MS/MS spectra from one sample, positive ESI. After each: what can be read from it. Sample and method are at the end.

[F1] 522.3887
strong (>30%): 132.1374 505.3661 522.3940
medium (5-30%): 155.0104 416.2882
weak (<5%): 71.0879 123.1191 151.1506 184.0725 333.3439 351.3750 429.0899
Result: Precursor loses NH3 to 505.3661. Candidate ion formulas, none certain: C27H57NO6P+ (score 0.50, explains 51%). If right, neutral C27H56NO6P, [M+H]+. Assuming C27H57NO6P+: assigned ions: 505.3661 C27H54O6P+, 155.0104 C3H8O5P+, 132.1374 C7H18NO+. Retention 270 s.

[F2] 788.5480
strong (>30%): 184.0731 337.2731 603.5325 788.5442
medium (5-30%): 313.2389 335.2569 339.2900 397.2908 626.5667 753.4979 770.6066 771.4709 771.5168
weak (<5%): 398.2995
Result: Tentative composition C42H79NO10P+. Class: Glycerophospholipids. This scan alone may not settle the call. Retention 280 s.
Peak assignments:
- 184.0731 C5H15NO4P+
- 313.2389 C18H33O4+
- 335.2569 C21H35O3+
- 337.2731 C21H37O3+
- 339.2900 C21H39O3+
- 397.2908 C30H37+
- 603.5325 C39H71O4+ (loss of C3H8NO6P)
- 626.5667 C38H77NO3P+ (loss of C4H2O7)
- 771.5168 C42H76O10P+ (loss of NH3)
- 788.5442 C42H79NO10P+ precursor

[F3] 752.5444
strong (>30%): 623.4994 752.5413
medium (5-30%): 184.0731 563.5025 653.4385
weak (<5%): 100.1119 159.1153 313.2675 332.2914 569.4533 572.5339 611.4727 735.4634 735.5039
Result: Candidate ion formulas, none certain: C39H79NO10P+ (score 0.22, explains 84%). Retention 325 s.

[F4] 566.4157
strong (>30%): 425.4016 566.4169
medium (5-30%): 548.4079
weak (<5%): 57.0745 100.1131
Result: Likely the lipid LPE 24:0 (C29H60NO7P, [M+H]+). Retention 317 s.
Peak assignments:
- 100.1131 C6H14N+
- 425.4016 C27H53O3+ (loss of C2H8NO4P)
- 548.4079 C29H59NO6P+ (loss of H2O)
- 566.4169 C29H61NO7P+ precursor

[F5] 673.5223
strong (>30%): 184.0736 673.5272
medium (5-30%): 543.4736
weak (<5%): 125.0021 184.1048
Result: Likely formula C37H73N2O6P ([M+H]+, ion C37H74N2O6P+). Retention 275 s.
Peak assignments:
- 184.0736 C5H15NO4P+
- 673.5272 C37H74N2O6P+ precursor

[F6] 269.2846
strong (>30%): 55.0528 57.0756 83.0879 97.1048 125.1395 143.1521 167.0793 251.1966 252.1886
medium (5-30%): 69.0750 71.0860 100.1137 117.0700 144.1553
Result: Small ions: 71.0860 C5H11+. Retention 322 s.

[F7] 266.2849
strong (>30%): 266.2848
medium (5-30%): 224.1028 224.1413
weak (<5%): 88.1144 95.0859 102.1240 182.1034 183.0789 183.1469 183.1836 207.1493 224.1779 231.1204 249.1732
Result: Small ions: 95.0859 C7H11+. Retention 275 s.

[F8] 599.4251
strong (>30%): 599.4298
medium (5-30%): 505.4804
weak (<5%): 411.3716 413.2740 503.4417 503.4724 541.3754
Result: Tentative composition C35H60NaO6+. This ion alone may not settle the call. Retention 284 s.

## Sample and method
Sample metadata: run type: pooled QC
Study: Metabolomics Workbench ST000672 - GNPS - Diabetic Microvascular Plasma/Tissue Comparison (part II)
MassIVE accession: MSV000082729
